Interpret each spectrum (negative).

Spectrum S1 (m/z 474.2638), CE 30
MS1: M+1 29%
152.9954, 894 C3H6O5P-
171.0061, 999 C3H8O6P-
400.2299, 239
474.2638, 799 C23H41NO7P- (precursor)
-> Tentative composition C23H41NO7P-. Confidence 0.78. tR 412 s.

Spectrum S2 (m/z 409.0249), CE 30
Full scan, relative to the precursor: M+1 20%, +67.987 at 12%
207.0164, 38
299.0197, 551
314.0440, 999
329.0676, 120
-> Ion C17H13O10S-, likely [M-H]- of C17H14O10S; structure open. tR 300 s.

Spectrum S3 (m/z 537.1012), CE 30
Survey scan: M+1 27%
135.0432, 181 C6H8NaO2-
173.0470, 178
201.0162, 312 C9H6NaO4-
335.0775, 131 C16H15O8-
375.0710, 999 C18H15O9-
-> [M+Na-2H]- of C25H24O12; best candidate, uncertain: 3,4-di-O-caffeoylquinic acid, O=C(C=Cc1ccc(O)c(O)c1)OC1CC(O)(C(=O)O)CC(O)C1OC(=O)C=Cc1ccc(O)c(O)c1. This ion alone may not settle the call. Confidence 0.66. tR 295 s.

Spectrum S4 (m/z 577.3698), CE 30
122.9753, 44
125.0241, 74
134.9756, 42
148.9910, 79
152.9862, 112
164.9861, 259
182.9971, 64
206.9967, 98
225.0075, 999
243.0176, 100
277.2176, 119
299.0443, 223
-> Low-mass fragments fit 125.0241 C6H5O3-. Candidate ion formulas, none certain: C24H59N4O5P2S-, score 0.42. The spectrum may be mixed. tR 402 s.

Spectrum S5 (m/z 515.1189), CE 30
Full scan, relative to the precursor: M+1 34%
135.0439, 135 C8H7O2- (piece *C=Cc1ccc(O)c(O)c1)
173.0454, 686 C7H9O5-
179.0347, 701 C9H7O4- caffeate
191.0559, 999 C7H11O6- quinate
353.0879, 136 C16H17O9-
-> [M-H]- of C25H24O12, probably 3,4-di-O-caffeoylquinic acid, O=C(C=Cc1ccc(O)c(O)c1)OC1CC(O)(C(=O)O)CC(O)C1OC(=O)C=Cc1ccc(O)c(O)c1. Confidence 0.70. tR 368 s.
Ranked candidates for C25H24O12 [M-H]-: 3,4-di-O-caffeoylquinic acid, O=C(C=Cc1ccc(O)c(O)c1)OC1CC(O)(C(=O)O)CC(O)C1OC(=O)C=Cc1ccc(O)c(O)c1: 0.70 | Isochlorogenic acid A, O=C(C=Cc1ccc(O)c(O)c1)OC1CC(O)(C(=O)O)CC(OC(=O)C=Cc2ccc(O)c(O)c2)C1O: 0.05 | none of these: 0.25

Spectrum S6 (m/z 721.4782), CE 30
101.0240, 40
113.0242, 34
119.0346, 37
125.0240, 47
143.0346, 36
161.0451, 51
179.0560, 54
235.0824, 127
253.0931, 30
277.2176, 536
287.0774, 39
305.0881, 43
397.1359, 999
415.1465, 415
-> Candidate ion formulas, none certain: C36H70N2O10P-, score 0.25. The spectrum may be mixed. tR 372 s.

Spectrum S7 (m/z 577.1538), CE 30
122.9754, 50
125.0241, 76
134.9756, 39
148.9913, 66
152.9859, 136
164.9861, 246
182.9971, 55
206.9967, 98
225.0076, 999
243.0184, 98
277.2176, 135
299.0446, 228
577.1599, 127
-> Low-mass fragments fit 125.0241 C6H5O3-. Candidate ion formulas, none certain: C31H29O9S-, score 0.43. The spectrum may be mixed. tR 402 s.

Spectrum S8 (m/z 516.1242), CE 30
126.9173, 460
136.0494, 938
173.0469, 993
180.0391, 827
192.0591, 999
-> Tentative composition C25H23O12-. What was isolated is the M+1 isotope of that ion. tR 357 s.

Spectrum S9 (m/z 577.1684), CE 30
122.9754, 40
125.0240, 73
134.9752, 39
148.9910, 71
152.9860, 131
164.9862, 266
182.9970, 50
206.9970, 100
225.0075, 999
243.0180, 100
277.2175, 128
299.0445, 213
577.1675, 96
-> Low-mass fragments fit 125.0240 C6H5O3-. Candidate ion formulas, none certain: C18H35N4O13P2-, score 0.26. The spectrum may be mixed. tR 405 s.

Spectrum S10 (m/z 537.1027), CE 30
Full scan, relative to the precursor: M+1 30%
135.0463, 127
161.0250, 110 C9H5O3- (piece *C(=O)C=Cc1ccc(O)c(O)c1)
179.0353, 110 C9H7O4- caffeate
375.0704, 999
-> [M+Na-2H]- of C25H24O12, probably 3,4-di-O-caffeoylquinic acid, O=C(C=Cc1ccc(O)c(O)c1)OC1CC(O)(C(=O)O)CC(O)C1OC(=O)C=Cc1ccc(O)c(O)c1. This ion alone may not settle the call. Confidence 0.73. tR 284 s.

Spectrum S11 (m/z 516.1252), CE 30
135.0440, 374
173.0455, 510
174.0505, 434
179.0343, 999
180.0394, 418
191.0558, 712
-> [M-H]- of C25H24O12; best candidate, uncertain: 3,4-di-O-caffeoylquinic acid, O=C(C=Cc1ccc(O)c(O)c1)OC1CC(O)(C(=O)O)CC(O)C1OC(=O)C=Cc1ccc(O)c(O)c1. What was isolated is the M+1 isotope of that ion. Confidence 0.65. tR 335 s.

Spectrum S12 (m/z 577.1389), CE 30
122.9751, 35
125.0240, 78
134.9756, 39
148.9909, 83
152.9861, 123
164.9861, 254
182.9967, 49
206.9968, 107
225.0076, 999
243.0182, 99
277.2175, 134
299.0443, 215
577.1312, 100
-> Candidate ion formulas, none certain: C27H29O12S-, score 0.86. The first would be C27H30O12S as [M-H]-. If C27H29O12S-: fragments: 299.0443 C9H15O9S-, 243.0182 C6H11O8S-, 225.0076 C6H9O7S-, 206.9968 C6H7O6S-, 182.9967 C4H7O6S-, 164.9861 C4H5O5S-, 152.9861 C3H5O5S-, 148.9909 C4H5O4S-, 125.0240 C6H5O3-. The spectrum may be mixed. tR 404 s.

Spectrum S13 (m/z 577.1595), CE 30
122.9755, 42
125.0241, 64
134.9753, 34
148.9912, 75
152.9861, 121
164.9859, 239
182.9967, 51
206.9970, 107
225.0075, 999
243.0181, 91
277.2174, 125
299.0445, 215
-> Candidate ion formulas, none certain: C24H33O14S-, score 0.68. The first would be C24H34O14S as [M-H]-. If C24H33O14S-: main product ions: 299.0445 C9H15O9S-, 277.2174 C18H29O2-, 243.0181 C6H11O8S-, 225.0075 C6H9O7S-, 206.9970 C6H7O6S-, 182.9967 C4H7O6S-, 164.9859 C4H5O5S-, 152.9861 C3H5O5S-, 148.9912 C4H5O4S-, 125.0241 C6H5O3-, 122.9755 C2H3O4S-. The spectrum may be mixed. tR 404 s.

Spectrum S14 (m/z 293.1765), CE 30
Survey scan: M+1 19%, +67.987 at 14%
105.9151, 68
136.0892, 819 C9H12O-•
192.1162, 999 C12H16O2-•
193.1593, 962 C13H21O-
220.1480, 475
221.1561, 444
-> [M-H]- of C17H26O4; best candidate, uncertain: CC(C)(C)C1=CC(O)(CCC(=O)O)C=C(C(C)(C)C)C1=O. Confidence 0.62. tR 301 s.
Ranked candidates for C17H26O4 [M-H]-: CC(C)(C)C1=CC(O)(CCC(=O)O)C=C(C(C)(C)C)C1=O: 0.62 | 2-(3,5-ditert-butyl-4-hydroxyphenoxy)propanoic acid, CC(Oc1cc(C(C)(C)C)c(O)c(C(C)(C)C)c1)C(=O)O: 0.07 | none of these: 0.31

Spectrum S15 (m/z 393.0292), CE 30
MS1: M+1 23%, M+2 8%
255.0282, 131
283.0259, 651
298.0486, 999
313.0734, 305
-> Ion C17H13O9S-, likely [M-H]- of C17H14O9S; structure open. tR 298 s.

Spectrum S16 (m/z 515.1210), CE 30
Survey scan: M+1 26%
135.0437, 263
161.0229, 74
173.0455, 703 C7H9O5-
179.0348, 850 C9H7O4- caffeate
191.0555, 999 C7H11O6- quinate
353.0887, 590
-> [M-H]- of C25H24O12, probably 3,4-di-O-caffeoylquinic acid, O=C(C=Cc1ccc(O)c(O)c1)OC1CC(O)(C(=O)O)CC(O)C1OC(=O)C=Cc1ccc(O)c(O)c1. Confidence 0.70. tR 321 s.
Ranked candidates for C25H24O12 [M-H]-: 3,4-di-O-caffeoylquinic acid, O=C(C=Cc1ccc(O)c(O)c1)OC1CC(O)(C(=O)O)CC(O)C1OC(=O)C=Cc1ccc(O)c(O)c1: 0.70 | Isochlorogenic acid A, O=C(C=Cc1ccc(O)c(O)c1)OC1CC(O)(C(=O)O)CC(OC(=O)C=Cc2ccc(O)c(O)c2)C1O: 0.05 | none of these: 0.25

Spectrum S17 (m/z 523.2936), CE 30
161.0246, 176 C9H5O3-
431.2432, 999 C25H35O6- loss of C3H8O3
449.2538, 613 C25H37O7- loss of C3H6O2
523.2896, 553 C28H43O9- (precursor)
-> Tentative composition C28H43O9-. This ion alone may not settle the call. Confidence 0.59. tR 313 s.

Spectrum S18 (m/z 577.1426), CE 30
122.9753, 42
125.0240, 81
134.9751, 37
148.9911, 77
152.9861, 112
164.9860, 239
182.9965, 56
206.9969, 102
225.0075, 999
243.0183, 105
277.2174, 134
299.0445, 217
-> Candidate ion formulas, none certain: C24H33O12S2-, score 0.86. The first would be C24H34O12S2 as [M-H]-. If C24H33O12S2-: fragments: 299.0445 C9H15O9S-, 277.2174 C18H29O2-, 243.0183 C6H11O8S-, 225.0075 C6H9O7S-, 206.9969 C6H7O6S-, 182.9965 C4H7O6S-, 164.9860 C4H5O5S-, 152.9861 C3H5O5S-, 148.9911 C4H5O4S-, 125.0240 C6H5O3-, 122.9753 C2H3O4S-. The spectrum may be mixed. tR 403 s.

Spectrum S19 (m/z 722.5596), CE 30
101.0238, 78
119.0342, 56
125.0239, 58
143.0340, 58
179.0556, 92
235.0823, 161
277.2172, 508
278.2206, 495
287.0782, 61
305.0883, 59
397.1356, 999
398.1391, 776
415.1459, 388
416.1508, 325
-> Likely multiply charged ion. This ion alone may not settle the call. Confidence 0.90. The spectrum may be mixed. tR 379 s.

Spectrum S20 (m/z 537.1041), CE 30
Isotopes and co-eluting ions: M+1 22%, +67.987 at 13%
135.0471, 129
179.0352, 235 C9H7O4-
201.0159, 337 C9H6NaO4-
335.0742, 124 C14H16NaO8-
375.0712, 999 C18H15O9-
-> [M+Na-2H]- of C25H24O12; best candidate, uncertain: 3,4-di-O-caffeoylquinic acid, O=C(C=Cc1ccc(O)c(O)c1)OC1CC(O)(C(=O)O)CC(O)C1OC(=O)C=Cc1ccc(O)c(O)c1. This ion alone may not settle the call. Confidence 0.70. tR 294 s.

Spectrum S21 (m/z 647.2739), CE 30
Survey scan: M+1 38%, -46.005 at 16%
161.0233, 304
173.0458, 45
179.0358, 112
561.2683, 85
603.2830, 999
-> Composition C33H43O13-; not identified further. tR 298 s.

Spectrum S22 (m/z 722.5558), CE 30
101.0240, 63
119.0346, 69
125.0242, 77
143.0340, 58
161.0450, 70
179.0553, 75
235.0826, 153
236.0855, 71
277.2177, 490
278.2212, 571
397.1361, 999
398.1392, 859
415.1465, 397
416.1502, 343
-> Likely multiply charged ion. This ion alone may not settle the call. Confidence 0.90. The spectrum may be mixed. tR 385 s.

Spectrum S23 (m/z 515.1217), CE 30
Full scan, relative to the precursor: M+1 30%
135.0452, 215 C8H7O2- (piece *C=Cc1ccc(O)c(O)c1)
173.0458, 819 C7H9O5-
179.0339, 695 C9H7O4- caffeate
191.0565, 999 C7H11O6- quinate
353.0864, 408 C16H17O9-
-> [M-H]- of C25H24O12, probably 3,4-di-O-caffeoylquinic acid, O=C(C=Cc1ccc(O)c(O)c1)OC1CC(O)(C(=O)O)CC(O)C1OC(=O)C=Cc1ccc(O)c(O)c1. Class: Organooxygen compounds. Confidence 0.70. tR 359 s.
Ranked candidates for C25H24O12 [M-H]-: 3,4-di-O-caffeoylquinic acid, O=C(C=Cc1ccc(O)c(O)c1)OC1CC(O)(C(=O)O)CC(O)C1OC(=O)C=Cc1ccc(O)c(O)c1: 0.70 | Isochlorogenic acid A, O=C(C=Cc1ccc(O)c(O)c1)OC1CC(O)(C(=O)O)CC(OC(=O)C=Cc2ccc(O)c(O)c2)C1O: 0.05 | none of these: 0.25

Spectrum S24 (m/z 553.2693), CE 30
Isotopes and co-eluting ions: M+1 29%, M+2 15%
148.9909, 39 C4H5O4S-
152.9851, 26 C3H5O5S-
164.9871, 61
182.9964, 13 C4H7O6S-
206.9962, 22 C6H7O6S-
225.0076, 187 C6H9O7S-
253.2197, 23
299.0464, 33
553.2694, 999 C25H45O11S- (precursor)
-> Tentatively CCCCCCC=CCCCCCCCC(=O)OC(CO)COC1OC(CS(=O)(=O)O)C(O)C(O)C1O or a related isomer (C25H46O11S, [M-H]-). Confidence 0.52. tR 411 s.

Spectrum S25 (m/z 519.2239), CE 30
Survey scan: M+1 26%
133.0316, 35
161.0244, 999 C9H5O3-
179.0346, 255 C9H7O4-
497.3981, 35
519.2240, 150 C27H35O10- (precursor)
-> Tentative composition C27H35O10-. Confidence 0.73. tR 291 s.

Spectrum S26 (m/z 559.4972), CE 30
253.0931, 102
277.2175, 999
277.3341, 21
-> Likely multiply charged ion. This ion alone may not settle the call. Confidence 0.90. The spectrum may be mixed. tR 400 s.

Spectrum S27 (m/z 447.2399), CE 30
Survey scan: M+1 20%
135.0459, 228 C8H7O2-
152.9966, 144
161.0237, 999 C9H5O3-
-> Ion C25H35O7-, likely [M-H]- of C25H36O7; structure open. This scan alone may not settle the call. Confidence 0.92. tR 335 s.

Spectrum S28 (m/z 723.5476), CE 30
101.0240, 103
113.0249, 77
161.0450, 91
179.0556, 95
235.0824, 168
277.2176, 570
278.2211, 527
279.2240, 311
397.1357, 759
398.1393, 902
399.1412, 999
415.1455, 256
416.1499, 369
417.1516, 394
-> Low-mass fragments fit 101.0240 C4H5O3-. The spectrum may be mixed. tR 380 s.

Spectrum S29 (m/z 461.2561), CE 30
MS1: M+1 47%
134.0356, 511
135.0447, 372 C8H7O2-
161.0241, 781 C9H5O3-
178.0275, 281 C9H6O4-•
429.2259, 344 C25H33O6- loss of CH4O
461.2541, 999 C26H37O7- (precursor)
-> Tentative composition C26H37O7-. Confidence 0.53. tR 361 s.

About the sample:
Sample origin: Ipomoea batatas
Acquired on: Shimadzu LCMS-9030
Sample metadata: material: leaves; method: reversed-phase C18, negative mode, Shimadzu LCMS-9030 qTOF; strain: Bellevue; extract: 80% methanol; chromatography: Reversed phase; Shim pack Velox C18 (100 x 2.1 mm, 2.7 um)
Data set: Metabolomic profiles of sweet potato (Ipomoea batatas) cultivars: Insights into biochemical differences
